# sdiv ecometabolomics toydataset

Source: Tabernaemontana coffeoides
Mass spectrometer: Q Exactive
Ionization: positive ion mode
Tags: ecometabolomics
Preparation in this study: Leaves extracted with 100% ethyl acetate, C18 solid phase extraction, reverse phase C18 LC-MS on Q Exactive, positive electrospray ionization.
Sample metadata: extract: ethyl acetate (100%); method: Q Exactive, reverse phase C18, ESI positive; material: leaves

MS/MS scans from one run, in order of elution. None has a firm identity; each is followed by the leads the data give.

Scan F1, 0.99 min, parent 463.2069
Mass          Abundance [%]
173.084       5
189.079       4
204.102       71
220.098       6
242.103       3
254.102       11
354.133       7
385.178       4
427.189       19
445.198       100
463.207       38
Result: Mass differences fit H2O to 445.198, 2 H2O to 427.189. Tentative formulas, best first: C23H31N2O8+ (score 0.54, explains 98%). The first would be C23H30N2O8 as [M+H]+. If C23H31N2O8+: fragments: 445.198 C23H29N2O7+, 427.189 C23H27N2O6+, 254.102 C12H16NO5+, 204.102 C12H14NO2+.

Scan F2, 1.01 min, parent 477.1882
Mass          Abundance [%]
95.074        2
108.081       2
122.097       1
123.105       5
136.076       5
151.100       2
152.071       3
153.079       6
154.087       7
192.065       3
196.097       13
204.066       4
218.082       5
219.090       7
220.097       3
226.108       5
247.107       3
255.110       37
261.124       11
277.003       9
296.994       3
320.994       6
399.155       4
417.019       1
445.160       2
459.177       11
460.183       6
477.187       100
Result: Mass differences fit H2O to 459.177. Tentative formulas, best first: C23H29N2O9+ (score 0.40, explains 86%).

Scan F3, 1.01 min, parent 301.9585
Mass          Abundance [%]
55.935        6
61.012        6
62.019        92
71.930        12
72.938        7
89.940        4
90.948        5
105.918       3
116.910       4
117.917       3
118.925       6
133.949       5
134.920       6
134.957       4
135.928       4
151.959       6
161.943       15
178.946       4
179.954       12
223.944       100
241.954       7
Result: Likely inorganic or metal-containing ion.

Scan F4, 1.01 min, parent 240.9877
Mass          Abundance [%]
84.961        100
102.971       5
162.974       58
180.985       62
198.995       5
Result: Likely inorganic or metal-containing ion.

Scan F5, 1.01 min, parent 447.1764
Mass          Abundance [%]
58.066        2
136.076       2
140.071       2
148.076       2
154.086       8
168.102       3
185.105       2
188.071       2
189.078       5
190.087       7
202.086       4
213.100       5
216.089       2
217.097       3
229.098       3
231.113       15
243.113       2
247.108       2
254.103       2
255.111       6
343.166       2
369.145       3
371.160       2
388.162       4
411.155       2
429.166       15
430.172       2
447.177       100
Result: Mass differences fit H2O to 429.166, 2 H2O to 411.155. Tentative formulas, best first: C22H27N2O8+ (score 0.76, explains 95%). The first would be C22H26N2O8 as [M+H]+. If C22H27N2O8+: fragments: 429.166 C22H25N2O7+, 231.113 C13H15N2O2+, 154.086 C8H12NO2+.

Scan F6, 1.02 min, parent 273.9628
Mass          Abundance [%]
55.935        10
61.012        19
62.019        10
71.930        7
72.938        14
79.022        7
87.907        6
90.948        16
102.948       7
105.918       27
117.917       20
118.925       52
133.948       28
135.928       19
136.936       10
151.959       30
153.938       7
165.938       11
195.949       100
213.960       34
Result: Likely inorganic or metal-containing ion.

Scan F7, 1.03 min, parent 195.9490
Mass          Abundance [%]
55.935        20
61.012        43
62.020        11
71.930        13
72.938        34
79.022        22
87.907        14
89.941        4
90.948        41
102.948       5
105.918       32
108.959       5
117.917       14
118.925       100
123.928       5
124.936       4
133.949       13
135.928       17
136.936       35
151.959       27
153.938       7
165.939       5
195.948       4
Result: Likely inorganic or metal-containing ion.

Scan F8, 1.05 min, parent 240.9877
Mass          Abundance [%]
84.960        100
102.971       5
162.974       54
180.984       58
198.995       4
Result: Likely inorganic or metal-containing ion.

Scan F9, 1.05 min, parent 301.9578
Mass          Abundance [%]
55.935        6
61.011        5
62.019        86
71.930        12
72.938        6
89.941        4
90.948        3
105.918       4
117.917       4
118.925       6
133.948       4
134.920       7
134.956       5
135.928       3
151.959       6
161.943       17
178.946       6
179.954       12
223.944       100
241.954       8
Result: Likely inorganic or metal-containing ion.

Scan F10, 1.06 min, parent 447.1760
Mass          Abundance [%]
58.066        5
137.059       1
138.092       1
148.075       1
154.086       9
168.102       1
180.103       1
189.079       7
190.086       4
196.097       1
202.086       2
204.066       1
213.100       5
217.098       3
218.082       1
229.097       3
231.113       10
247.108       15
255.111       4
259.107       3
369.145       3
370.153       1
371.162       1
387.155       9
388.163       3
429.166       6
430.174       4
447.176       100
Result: Mass differences fit H2O to 429.166, C2H4O2 to 387.155. Tentative formulas, best first: C22H27N2O8+ (score 0.63, explains 100%). The first would be C22H26N2O8 as [M+H]+. If C22H27N2O8+: fragments: 387.155 C20H23N2O6+, 247.108 C13H15N2O3+, 231.113 C13H15N2O2+, 154.086 C8H12NO2+.

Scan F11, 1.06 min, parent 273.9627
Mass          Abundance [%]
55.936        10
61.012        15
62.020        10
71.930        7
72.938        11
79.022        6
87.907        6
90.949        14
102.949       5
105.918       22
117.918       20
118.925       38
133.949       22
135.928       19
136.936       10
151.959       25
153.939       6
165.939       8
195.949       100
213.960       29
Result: Likely inorganic or metal-containing ion.

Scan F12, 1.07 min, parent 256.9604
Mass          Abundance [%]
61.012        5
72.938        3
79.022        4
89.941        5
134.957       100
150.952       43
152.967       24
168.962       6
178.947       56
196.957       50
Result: Likely inorganic or metal-containing ion.

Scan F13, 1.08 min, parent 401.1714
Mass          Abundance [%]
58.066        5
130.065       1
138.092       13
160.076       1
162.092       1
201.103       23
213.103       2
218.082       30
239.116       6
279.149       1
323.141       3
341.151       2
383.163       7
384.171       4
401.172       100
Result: Mass differences fit H2O to 383.163. Peaks explained: 218.082 C12H12NO3+, 201.103 C12H13N2O+. Tentative composition C21H25N2O6+.

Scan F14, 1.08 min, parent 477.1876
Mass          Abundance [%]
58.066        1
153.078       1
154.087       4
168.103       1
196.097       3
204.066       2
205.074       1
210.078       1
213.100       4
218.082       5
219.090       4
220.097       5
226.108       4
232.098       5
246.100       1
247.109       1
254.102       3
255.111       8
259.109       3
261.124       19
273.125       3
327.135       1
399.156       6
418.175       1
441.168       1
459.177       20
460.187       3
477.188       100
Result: Mass differences fit H2O to 459.177. Small ions: 58.066 C3H8N+. Tentative formulas, best first: C23H29N2O9+ (score 0.48, explains 100%).

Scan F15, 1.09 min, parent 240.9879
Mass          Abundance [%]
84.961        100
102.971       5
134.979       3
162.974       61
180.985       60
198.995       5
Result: Likely inorganic or metal-containing ion.

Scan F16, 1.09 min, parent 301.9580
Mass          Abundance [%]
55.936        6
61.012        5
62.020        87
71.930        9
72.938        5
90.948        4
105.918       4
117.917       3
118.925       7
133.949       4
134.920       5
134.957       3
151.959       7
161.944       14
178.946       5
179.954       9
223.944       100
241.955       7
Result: Likely inorganic or metal-containing ion.

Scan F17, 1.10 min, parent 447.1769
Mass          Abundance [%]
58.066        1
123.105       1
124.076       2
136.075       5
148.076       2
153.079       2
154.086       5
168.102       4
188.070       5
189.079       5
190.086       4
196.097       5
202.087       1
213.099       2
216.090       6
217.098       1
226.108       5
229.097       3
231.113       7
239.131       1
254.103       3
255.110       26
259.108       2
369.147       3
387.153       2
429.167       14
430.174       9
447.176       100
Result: Mass differences fit H2O to 429.167. Peaks explained: 429.167 C22H25N2O7+, 255.110 C9H19O8+, 231.113 C13H15N2O2+. Tentative composition C22H27N2O8+.

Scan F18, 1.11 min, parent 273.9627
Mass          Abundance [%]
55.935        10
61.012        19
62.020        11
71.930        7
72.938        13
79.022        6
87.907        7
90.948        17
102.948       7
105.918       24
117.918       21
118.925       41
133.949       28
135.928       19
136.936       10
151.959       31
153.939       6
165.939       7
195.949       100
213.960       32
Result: Likely inorganic or metal-containing ion.

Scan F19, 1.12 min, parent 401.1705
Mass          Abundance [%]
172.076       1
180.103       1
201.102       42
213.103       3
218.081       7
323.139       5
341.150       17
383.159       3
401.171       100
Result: Mass differences fit C2H4O2 to 341.150. Ion C21H25N2O6+, likely [M+H]+ of C21H24N2O6; structure open.
